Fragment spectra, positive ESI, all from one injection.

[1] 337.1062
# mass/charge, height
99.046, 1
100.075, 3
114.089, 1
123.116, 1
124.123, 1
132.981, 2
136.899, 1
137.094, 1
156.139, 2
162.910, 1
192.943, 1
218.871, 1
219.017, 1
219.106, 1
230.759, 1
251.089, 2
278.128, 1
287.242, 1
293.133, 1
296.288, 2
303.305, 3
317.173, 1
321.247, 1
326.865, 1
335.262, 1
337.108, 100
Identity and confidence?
Composition C18H18NaO5+; not identified further. Another ion of the same compound would help confirm this. Observed at 8.4 min.

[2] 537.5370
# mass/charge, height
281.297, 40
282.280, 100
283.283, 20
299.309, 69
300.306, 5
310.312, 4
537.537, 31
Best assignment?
[M+H]+ of C34H68N2O2; a weak lead is N-[2-(hexadecanoylamino)ethyl]hexadecanamide, CCCCCCCCCCCCCCCC(=O)NCCNC(=O)CCCCCCCCCCCCCCC or something close to it. A better scan would help confirm this. (p = 0.63). Observed at 8.4 min.
Structure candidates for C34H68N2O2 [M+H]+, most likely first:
N-[2-(hexadecanoylamino)ethyl]hexadecanamide, CCCCCCCCCCCCCCCC(=O)NCCNC(=O)CCCCCCCCCCCCCCC: 63%
something else: 37%

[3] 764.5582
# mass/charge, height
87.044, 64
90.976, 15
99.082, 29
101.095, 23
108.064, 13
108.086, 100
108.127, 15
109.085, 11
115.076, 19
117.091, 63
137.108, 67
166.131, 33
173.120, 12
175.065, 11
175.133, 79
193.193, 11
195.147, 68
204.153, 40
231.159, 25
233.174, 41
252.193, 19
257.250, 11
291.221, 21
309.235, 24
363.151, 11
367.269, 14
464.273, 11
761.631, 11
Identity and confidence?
Small ions: 137.108 C8H13N2+, 87.044 C4H7O2+. Observed at 8.4 min.

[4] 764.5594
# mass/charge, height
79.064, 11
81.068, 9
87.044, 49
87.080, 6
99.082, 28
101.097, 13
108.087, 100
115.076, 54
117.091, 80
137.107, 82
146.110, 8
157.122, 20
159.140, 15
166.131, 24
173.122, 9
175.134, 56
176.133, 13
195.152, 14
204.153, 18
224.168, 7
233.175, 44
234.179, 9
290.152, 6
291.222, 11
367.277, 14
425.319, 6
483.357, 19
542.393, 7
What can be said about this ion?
Small ions: 137.107 C8H13N2+, 101.097 C6H13O+, 87.044 C4H7O2+. Observed at 8.4 min.

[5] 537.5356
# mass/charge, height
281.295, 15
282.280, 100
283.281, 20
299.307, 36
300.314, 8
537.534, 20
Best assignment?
Assigned ions: 299.307 C18H39N2O+, 282.280 C18H36NO+, 281.295 C18H37N2+. [M+H]+ of C34H68N2O2; a weak lead is N-[2-(hexadecanoylamino)ethyl]hexadecanamide, CCCCCCCCCCCCCCCC(=O)NCCNC(=O)CCCCCCCCCCCCCCC or something close to it. (p = 0.66). Observed at 8.4 min.
Structure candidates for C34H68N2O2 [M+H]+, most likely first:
N-[2-(hexadecanoylamino)ethyl]hexadecanamide, CCCCCCCCCCCCCCCC(=O)NCCNC(=O)CCCCCCCCCCCCCCC: 66%
something else: 34%

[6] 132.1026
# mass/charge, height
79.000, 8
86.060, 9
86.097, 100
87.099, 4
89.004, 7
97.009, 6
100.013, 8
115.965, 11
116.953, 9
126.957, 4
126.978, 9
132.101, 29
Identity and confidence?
Fragments: 86.097 C5H12N+, 86.060 C4H8NO+. [M+H]+ of C6H13NO2; a weak lead is Leucine, CC(C)CC(N)C(=O)O or something close to it. (p = 0.51). Observed at 8.5 min.
Structure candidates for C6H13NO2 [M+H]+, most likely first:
Leucine, CC(C)CC(N)C(=O)O: 51%
Isoleucine, CCC(C)C(N)C(=O)O: 7%
something else: 42%

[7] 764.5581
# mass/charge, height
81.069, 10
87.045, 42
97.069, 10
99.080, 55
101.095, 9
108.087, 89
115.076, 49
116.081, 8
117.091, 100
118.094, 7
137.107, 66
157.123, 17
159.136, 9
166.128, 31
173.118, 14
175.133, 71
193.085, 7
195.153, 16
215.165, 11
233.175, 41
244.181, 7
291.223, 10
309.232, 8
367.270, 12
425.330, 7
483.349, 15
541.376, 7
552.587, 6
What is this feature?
Small ions: 173.118 C9H17O3+, 157.123 C9H17O2+, 137.107 C8H13N2+, 117.091 C6H13O2+, 115.076 C6H11O2+, 87.045 C4H7O2+, 81.069 C6H9+. Observed at 8.4 min.

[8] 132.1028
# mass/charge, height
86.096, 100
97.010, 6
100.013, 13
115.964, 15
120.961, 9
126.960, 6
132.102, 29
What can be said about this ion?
Composition C6H14NO2+; not identified further. A better scan would help confirm this. Observed at 8.5 min.

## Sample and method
Organism or sample type: Homo sapiens
Instrument: maXis
Extract: 90% EtOH
Treatment: antibiotic use within <1 week
Material: stool
Clinical group: born by C-section
Title: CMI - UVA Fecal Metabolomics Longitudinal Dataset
Keywords: CMI, GNPS, Fecal, Metabolomics
